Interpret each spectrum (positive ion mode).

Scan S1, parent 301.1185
283.1076:100[C16H15N2O3+ (H2O lost)] 211.0865:50[C13H11N2O+ (C3H6O3 lost)] 301.1180:35[precursor] 167.0605:23[C11H7N2+ (C5H10O4 lost)] 185.0707:21[C11H9N2O+ (C5H8O3 lost)] 284.1105:17 239.0806:13[C14H11N2O2+ (C2H6O2 lost)] 212.0901:10 247.0877:10[C16H11N2O+ (3 H2O lost)] 235.0859:9[C15H11N2O+ (CH6O3 lost)] 222.0781:7 265.0965:7[C16H13N2O2+ (2 H2O lost)] 207.0926:6[C14H11N2+ (C2H6O4 lost)] 236.0931:5 213.0653:5[C12H9N2O2+ (C4H8O2 lost)] 282.1227:4 223.0855:4 130.0644:3 219.0916:3 193.0748:3 186.0735:3 169.0750:3 159.0916:3 195.0552:3 168.0635:3 175.0876:3 139.0869:3 158.0607:3 70.0648:3 157.0770:2
ID: Tentatively 3,4,5-trihydroxy-1-(9H-pyrido[3,4-b]indol-1-yl)pentan-1-one, O=C(CC(O)C(O)CO)c1nccc2c1[nH]c1ccccc12 (C16H16N2O4, [M+H]+). Eluted at 248 s.
Structure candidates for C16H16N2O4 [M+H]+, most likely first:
3,4,5-trihydroxy-1-(9H-pyrido[3,4-b]indol-1-yl)pentan-1-one, O=C(CC(O)C(O)CO)c1nccc2c1[nH]c1ccccc12 55%
3,4,5-trihydroxy-2-(9H-pyrido[3,4-b]indol-1-yl)pentanal, O=CC(c1nccc2c1[nH]c1ccccc12)C(O)C(O)CO 4%
other 41%

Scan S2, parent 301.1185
283.1078:100[C16H15N2O3+ (H2O lost)] 211.0866:45[C13H11N2O+ (C3H6O3 lost)] 301.1178:33[precursor] 167.0604:21[C11H7N2+ (C5H10O4 lost)] 185.0704:18[C11H9N2O+ (C5H8O3 lost)] 239.0820:16[C14H11N2O2+ (C2H6O2 lost)] 284.1114:16 247.0865:10[C16H11N2O+ (3 H2O lost)] 235.0867:9[C15H11N2O+ (CH6O3 lost)] 222.0789:8 212.0899:7 223.0858:5[C14H11N2O+ (C2H6O3 lost)] 236.0940:5 265.0976:5[C16H13N2O2+ (2 H2O lost)] 169.0761:4[C11H9N2+ (C5H8O4 lost)] 159.0912:4[C10H11N2+ (C6H6O4 lost)] 195.0543:4[C12H7N2O+ (C4H10O3 lost)] 168.0632:4 193.0754:4 219.0912:4 207.0915:4 282.1237:4 157.0760:3 130.0652:3 175.0873:3 158.0603:3 213.0656:3 139.0874:3 237.1026:3 240.0838:3 186.0717:2
ID: Tentatively 3,4,5-trihydroxy-1-(9H-pyrido[3,4-b]indol-1-yl)pentan-1-one, O=C(CC(O)C(O)CO)c1nccc2c1[nH]c1ccccc12 (C16H16N2O4, [M+H]+). Eluted at 249 s.
Structure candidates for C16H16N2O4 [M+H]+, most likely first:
3,4,5-trihydroxy-1-(9H-pyrido[3,4-b]indol-1-yl)pentan-1-one, O=C(CC(O)C(O)CO)c1nccc2c1[nH]c1ccccc12 55%
3,4,5-trihydroxy-2-(9H-pyrido[3,4-b]indol-1-yl)pentanal, O=CC(c1nccc2c1[nH]c1ccccc12)C(O)C(O)CO 4%
other 41%

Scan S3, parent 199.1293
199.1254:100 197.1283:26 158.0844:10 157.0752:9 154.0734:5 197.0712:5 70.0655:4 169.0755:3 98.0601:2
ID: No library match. No formula scored well. Eluted at 249 s.

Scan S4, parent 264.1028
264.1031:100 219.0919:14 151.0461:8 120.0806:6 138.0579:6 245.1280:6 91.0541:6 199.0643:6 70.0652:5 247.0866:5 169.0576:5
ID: Best ion formula, uncertain: C17H14NO2+. A better scan would help confirm this. Eluted at 251 s.

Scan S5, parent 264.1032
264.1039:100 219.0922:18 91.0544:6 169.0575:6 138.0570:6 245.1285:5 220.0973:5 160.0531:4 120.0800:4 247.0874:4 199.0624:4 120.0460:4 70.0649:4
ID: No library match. No formula scored well. Small ions: 120.0800 C8H10N+, 91.0544 C7H7+, 70.0649 C4H8N+. Eluted at 253 s.

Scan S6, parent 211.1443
211.1439:100[precursor] 70.0652:22[C4H8N+ (C7H11NO2 lost)] 195.0914:21 209.1290:12 86.0965:12[C5H12N+ (C6H7NO2 lost)] 98.0600:11[C5H8NO+ (C6H11NO lost)] 154.0731:8[C7H10N2O2+•] 163.1234:8[C10H15N2+ (CH4O2 lost)] 167.0602:8 183.1494:7[C10H19N2O+ (CO lost)] 138.1277:7[C9H16N+ (C2H3NO2 lost)] 114.0912:6[C6H12NO+ (C5H7NO lost)] 191.1181:5 122.0841:4[C7H10N2+•] 121.0760:3[C7H9N2+ (C4H10O2 lost)] 185.0732:2 209.0656:2 149.1079:2[C9H13N2+ (C2H6O2 lost)] 196.0963:2 140.0492:2 135.0914:2[C8H11N2+ (C3H8O2 lost)]
ID: Tentatively Cyclo(proline-leucine), CC(C)CC1NC(=O)C2CCCN2C1=O or a related isomer (C11H18N2O2, [M+H]+). Eluted at 257 s.
Structure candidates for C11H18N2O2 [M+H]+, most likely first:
Cyclo(proline-leucine), CC(C)CC1NC(=O)C2CCCN2C1=O 59%
other 41%

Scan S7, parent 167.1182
167.1179:100[precursor] 125.0710:46[C6H9N2O+ (C3H6 lost)] 97.0759:21[C5H9N2+ (C4H6O lost)] 124.0628:20[C6H8N2O+•] 111.0557:7[C5H7N2O+ (C4H8 lost)] 95.0599:5[C5H7N2+ (C4H8O lost)]
ID: Tentatively 3-Isobutyl-2-methoxypyrazine, COc1nccnc1CC(C)C or a related isomer (C9H14N2O, [M+H]+). Class: Diazines. Eluted at 260 s.
Structure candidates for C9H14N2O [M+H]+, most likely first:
3-Isobutyl-2-methoxypyrazine, COc1nccnc1CC(C)C 42%
5-methyl-3-(2-methylpropyl)-1H-pyrazin-2-one, Cc1c[nH]c(=O)c(CC(C)C)n1 8%
1-methyl-3-(2-methylpropyl)pyrazin-2-one, CC(C)Cc1nccn(C)c1=O 5%
Cc1cnc(CC(C)C)c(=O)[nH]1 (in silico) 3%
Cc1ncc(CC(C)C)nc1O (in silico) 3%
other 39%

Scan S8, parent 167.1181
167.1178:100[precursor] 125.0707:51[C6H9N2O+ (C3H6 lost)] 124.0635:20[C6H8N2O+•] 97.0760:17[C5H9N2+ (C4H6O lost)] 95.0606:6[C5H7N2+ (C4H8O lost)] 138.0790:5[C7H10N2O+•]
ID: Tentatively 3-Isobutyl-2-methoxypyrazine, COc1nccnc1CC(C)C or a related isomer (C9H14N2O, [M+H]+). Class: Diazines. Eluted at 261 s.
Structure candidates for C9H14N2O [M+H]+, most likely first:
3-Isobutyl-2-methoxypyrazine, COc1nccnc1CC(C)C 42%
5-methyl-3-(2-methylpropyl)-1H-pyrazin-2-one, Cc1c[nH]c(=O)c(CC(C)C)n1 8%
1-methyl-3-(2-methylpropyl)pyrazin-2-one, CC(C)Cc1nccn(C)c1=O 5%
Cc1cnc(CC(C)C)c(=O)[nH]1 (in silico) 3%
Cc1ncc(CC(C)C)nc1O (in silico) 3%
other 39%

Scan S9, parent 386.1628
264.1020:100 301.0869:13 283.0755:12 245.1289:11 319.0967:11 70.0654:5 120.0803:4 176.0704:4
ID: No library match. Tentative formulas, best first: C21H25ClN3O2+ (89% of fragment height). If right, neutral C21H24ClN3O2, [M+H]+. Assuming C21H25ClN3O2+: main product ions: 264.1020 C17H14NO2+, 120.0803 C8H10N+, 70.0654 C4H8N+. Eluted at 262 s.

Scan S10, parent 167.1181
167.1179:100[precursor] 125.0712:49[C6H9N2O+ (C3H6 lost)] 97.0763:19[C5H9N2+ (C4H6O lost)] 124.0632:18[C6H8N2O+•] 95.0601:5[C5H7N2+ (C4H8O lost)] 137.0715:5[C7H9N2O+ (C2H6 lost)]
ID: Tentatively 3-Isobutyl-2-methoxypyrazine, COc1nccnc1CC(C)C or a related isomer (C9H14N2O, [M+H]+). Class: Diazines. Eluted at 263 s.
Structure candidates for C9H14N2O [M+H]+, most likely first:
3-Isobutyl-2-methoxypyrazine, COc1nccnc1CC(C)C 42%
5-methyl-3-(2-methylpropyl)-1H-pyrazin-2-one, Cc1c[nH]c(=O)c(CC(C)C)n1 8%
1-methyl-3-(2-methylpropyl)pyrazin-2-one, CC(C)Cc1nccn(C)c1=O 5%
Cc1cnc(CC(C)C)c(=O)[nH]1 (in silico) 3%
Cc1ncc(CC(C)C)nc1O (in silico) 3%
other 39%

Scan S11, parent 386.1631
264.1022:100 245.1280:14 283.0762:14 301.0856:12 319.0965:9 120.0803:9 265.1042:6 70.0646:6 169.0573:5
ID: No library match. No formula scored well. Small ions: 120.0803 C8H10N+, 70.0646 C4H8N+. Eluted at 263 s.

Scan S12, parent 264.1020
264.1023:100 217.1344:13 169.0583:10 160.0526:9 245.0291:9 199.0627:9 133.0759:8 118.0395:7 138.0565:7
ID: Best ion formula, uncertain: C17H14NO2+. A better scan would help confirm this. Eluted at 267 s.

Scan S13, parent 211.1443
211.1440:100[precursor] 209.1284:20 70.0650:18[C4H8N+ (C7H11NO2 lost)] 86.0967:16[C5H12N+ (C6H7NO2 lost)] 195.0918:13 191.1180:13 163.1234:13[C10H15N2+ (CH4O2 lost)] 98.0599:12[C5H8NO+ (C6H11NO lost)] 121.0768:9[C7H9N2+ (C4H10O2 lost)] 122.0837:8[C7H10N2+•] 154.0737:7[C7H10N2O2+•] 138.1277:7[C9H16N+ (C2H3NO2 lost)] 183.1495:7[C10H19N2O+ (CO lost)] 114.0916:6[C6H12NO+ (C5H7NO lost)] 123.0910:4[C7H11N2+ (C4H8O2 lost)] 164.1265:3 149.1069:3[C9H13N2+ (C2H6O2 lost)]
ID: Composition C11H19N2O2+; not identified further. Class: Carboxylic acids and derivatives. Eluted at 271 s.

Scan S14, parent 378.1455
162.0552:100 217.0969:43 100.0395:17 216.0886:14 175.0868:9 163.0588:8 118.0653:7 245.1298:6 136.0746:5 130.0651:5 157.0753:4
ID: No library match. Tentative formulas, best first: C21H20N3O4+ (89% of fragment height). Small ions: 118.0653 C8H8N+, 100.0395 C4H6NO2+. Eluted at 271 s.

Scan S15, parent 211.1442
211.1442:100[precursor] 209.1291:25 86.0964:19[C5H12N+ (C6H7NO2 lost)] 70.0655:18[C4H8N+ (C7H11NO2 lost)] 163.1227:18[C10H15N2+ (CH4O2 lost)] 191.1178:15 98.0599:13[C5H8NO+ (C6H11NO lost)] 154.0741:12[C7H10N2O2+•] 122.0832:11[C7H10N2+•] 183.1494:9[C10H19N2O+ (CO lost)] 121.0757:9[C7H9N2+ (C4H10O2 lost)] 195.0912:9 123.0909:6[C7H11N2+ (C4H8O2 lost)] 138.1282:5[C9H16N+ (C2H3NO2 lost)] 114.0909:4[C6H12NO+ (C5H7NO lost)] 167.0611:4 72.0816:4[C4H10N+ (C7H9NO2 lost)] 185.1641:3 140.1441:3[C9H18N+ (C2HNO2 lost)] 164.1261:3
ID: Composition C11H19N2O2+; not identified further. Eluted at 272 s.

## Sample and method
Organism or sample type: Burkholderia
Mass spectrometer: impact
Time: 48 h
Extract: ethyl acetate
Medium: LB
Dataset: Burkholderia trimethoprim LB
Tags: Burkholderia, Trimethoprim
MassIVE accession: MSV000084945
